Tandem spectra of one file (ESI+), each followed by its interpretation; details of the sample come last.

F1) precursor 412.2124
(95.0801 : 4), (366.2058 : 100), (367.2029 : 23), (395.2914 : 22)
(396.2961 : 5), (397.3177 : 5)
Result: Best ion formula, uncertain: C24H30NO5+. Retention 20.8 min.
Assigned peaks: 366.2058 C23H28NO3+ loss of CH2O2

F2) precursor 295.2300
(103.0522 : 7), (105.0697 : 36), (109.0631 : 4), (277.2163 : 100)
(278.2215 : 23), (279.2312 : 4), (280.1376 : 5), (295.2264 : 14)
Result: Best ion formula, uncertain: C18H31O3+. This ion alone may not settle the call. Retention 20.8 min.
Assigned peaks: 105.0697 C8H9+ loss of C10H22O3 | 277.2163 C18H29O2+ loss of H2O | 295.2264 C18H31O3+ (precursor)

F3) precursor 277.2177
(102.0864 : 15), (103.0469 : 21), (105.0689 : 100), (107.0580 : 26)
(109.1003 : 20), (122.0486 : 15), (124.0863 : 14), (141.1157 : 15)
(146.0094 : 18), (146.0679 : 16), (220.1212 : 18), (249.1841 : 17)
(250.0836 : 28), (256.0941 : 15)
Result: Best ion formula, uncertain: C18H29O2+. Much of the strong signal is not assigned to this ion. Retention 20.9 min.

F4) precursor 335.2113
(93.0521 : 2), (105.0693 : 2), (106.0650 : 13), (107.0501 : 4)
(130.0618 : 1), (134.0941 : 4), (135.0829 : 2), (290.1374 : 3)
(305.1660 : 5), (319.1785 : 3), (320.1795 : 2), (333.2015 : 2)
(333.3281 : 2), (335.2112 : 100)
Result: Low-mass fragments fit 106.0650 C7H8N+, 105.0693 C8H9+. Retention 20.9 min.

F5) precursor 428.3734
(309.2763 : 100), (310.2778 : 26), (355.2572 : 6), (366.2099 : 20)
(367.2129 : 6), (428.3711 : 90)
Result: Best ion formula, uncertain: C25H50NO4+. Retention 21.0 min.
Assigned peaks: 309.2763 C20H37O2+ loss of C5H13NO2 | 428.3711 C25H50NO4+ (precursor)

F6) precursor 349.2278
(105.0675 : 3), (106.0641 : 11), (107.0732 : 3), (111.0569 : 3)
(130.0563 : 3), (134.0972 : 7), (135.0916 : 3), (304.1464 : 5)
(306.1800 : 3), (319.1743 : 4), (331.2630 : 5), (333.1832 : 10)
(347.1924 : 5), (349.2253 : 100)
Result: Low-mass fragments fit 106.0641 C7H8N+. Retention 21.0 min.

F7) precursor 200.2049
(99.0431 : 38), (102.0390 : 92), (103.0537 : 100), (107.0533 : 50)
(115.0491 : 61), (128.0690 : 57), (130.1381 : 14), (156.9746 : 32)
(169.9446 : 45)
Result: Unknown. Retention 21.0 min.

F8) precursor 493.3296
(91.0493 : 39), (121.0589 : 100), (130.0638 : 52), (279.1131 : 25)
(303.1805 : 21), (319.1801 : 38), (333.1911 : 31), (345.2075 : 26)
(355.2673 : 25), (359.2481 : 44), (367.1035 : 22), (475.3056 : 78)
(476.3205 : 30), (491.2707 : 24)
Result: Low-mass fragments fit 130.0638 C9H8N+. Possible markers: 130.0638 (indole methylene). Retention 21.1 min.

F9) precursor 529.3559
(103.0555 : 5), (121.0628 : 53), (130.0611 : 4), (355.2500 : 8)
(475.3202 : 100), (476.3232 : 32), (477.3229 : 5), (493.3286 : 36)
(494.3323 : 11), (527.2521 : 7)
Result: Neutral losses: 2 H2O to 493.3286, 3 H2O to 475.3202. Retention 21.1 min.

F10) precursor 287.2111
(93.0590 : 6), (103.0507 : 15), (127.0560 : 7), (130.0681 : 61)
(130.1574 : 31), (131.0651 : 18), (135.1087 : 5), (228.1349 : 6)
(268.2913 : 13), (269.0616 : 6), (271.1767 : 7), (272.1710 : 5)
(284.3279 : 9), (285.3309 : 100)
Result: Unknown. Retention 21.2 min.

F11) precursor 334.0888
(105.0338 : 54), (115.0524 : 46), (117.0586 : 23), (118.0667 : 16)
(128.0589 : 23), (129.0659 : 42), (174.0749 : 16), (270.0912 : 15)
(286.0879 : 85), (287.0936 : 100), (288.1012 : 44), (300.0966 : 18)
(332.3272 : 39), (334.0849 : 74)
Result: Unknown. Retention 21.3 min.

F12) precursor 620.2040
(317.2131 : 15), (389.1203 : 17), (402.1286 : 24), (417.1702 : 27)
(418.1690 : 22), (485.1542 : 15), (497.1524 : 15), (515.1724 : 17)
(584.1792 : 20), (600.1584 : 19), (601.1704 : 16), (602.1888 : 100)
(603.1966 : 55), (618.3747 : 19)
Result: Best ion formula, uncertain: C26H31N9NaO6S+. Retention 21.3 min.
Assigned peaks: 515.1724 C23H24N8NaO5+ loss of C3H7NOS | 602.1888 C26H29N9NaO5S+ loss of H2O | 603.1966 C26H30N9NaO5S+•

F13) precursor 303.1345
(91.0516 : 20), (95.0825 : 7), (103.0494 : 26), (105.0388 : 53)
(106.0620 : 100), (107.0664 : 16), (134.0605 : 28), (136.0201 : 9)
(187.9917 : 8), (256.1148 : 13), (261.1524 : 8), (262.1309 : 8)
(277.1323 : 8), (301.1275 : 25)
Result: Low-mass fragments fit 103.0494 C3H7N2O2+. Retention 21.4 min.

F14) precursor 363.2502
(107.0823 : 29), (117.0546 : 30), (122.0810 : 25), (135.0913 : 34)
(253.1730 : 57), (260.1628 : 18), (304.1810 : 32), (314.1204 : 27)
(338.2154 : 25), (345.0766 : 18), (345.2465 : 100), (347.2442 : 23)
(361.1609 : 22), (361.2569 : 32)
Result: Low-mass fragments fit 122.0810 C4H12NO3+, 117.0546 C5H9O3+. Retention 21.4 min.

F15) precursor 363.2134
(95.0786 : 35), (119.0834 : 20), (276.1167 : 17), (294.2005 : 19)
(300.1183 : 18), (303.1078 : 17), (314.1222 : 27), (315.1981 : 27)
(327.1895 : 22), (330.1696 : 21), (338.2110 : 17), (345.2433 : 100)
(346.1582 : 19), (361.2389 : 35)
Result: Neutral losses: 2 H2O to 327.1895. Retention 21.4 min.

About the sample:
Source: Bacteria (unidentified marine isolate)
Instrument: micrOTOF-Q II
Extract: ethyl acetate
Setting: cnidarian-associated
Material: bacterial culture extract
Insecticidal activity class: C
Method: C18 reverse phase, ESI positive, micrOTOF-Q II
Medium: A1 liquid medium
Data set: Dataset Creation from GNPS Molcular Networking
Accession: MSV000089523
